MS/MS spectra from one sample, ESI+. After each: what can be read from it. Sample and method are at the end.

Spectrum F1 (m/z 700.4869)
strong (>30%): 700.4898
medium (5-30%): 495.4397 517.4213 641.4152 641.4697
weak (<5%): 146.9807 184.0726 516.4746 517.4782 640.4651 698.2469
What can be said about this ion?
A weak lead: PC 28:0, C36H72NO8P, [M+Na]+. Confidence 0.63. It comes off at 5.3 min.
Peak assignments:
- m/z 146.9807 C2H5NaO4P+
- m/z 517.4782 C31H65O5+
- m/z 640.4651 C34H68NNaO6P+
- m/z 641.4152 C33H63NaO8P+
- m/z 700.4898 C36H72NNaO8P+ (precursor)

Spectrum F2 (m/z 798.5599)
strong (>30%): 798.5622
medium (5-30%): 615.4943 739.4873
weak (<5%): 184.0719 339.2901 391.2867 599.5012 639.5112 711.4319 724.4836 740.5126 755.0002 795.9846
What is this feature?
Likely the lipid PC 34:1;O (C42H82NO9P, [M+Na]+). Confidence 0.80. It comes off at 5.3 min.
Peak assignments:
- m/z 339.2901 C21H39O3+
- m/z 739.4873 C39H73NaO9P+
- m/z 798.5622 C42H82NNaO9P+ (precursor)

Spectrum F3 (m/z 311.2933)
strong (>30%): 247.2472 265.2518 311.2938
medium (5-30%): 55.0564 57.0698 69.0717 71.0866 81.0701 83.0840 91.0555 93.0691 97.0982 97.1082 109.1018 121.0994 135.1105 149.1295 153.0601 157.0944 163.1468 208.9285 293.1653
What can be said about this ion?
C20H39O2+; most likely C20H38O2 as [M+H]+. No structure assigned. It comes off at 5.3 min.

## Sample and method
Species: Homo sapiens
Strain: Huh7 Lok cell line
Time: 24 h
Treatment: oleic acid
Dose: 200 uM
Material: cells
Medium: delipidated serum DMEM
Genotype: GCKR P446L variant overexpression
Method: QTOF positive mode
Study: Metabolomics Workbench ST000685 - GNPS - Lipidomics analysis for human liver cell lines
Accession: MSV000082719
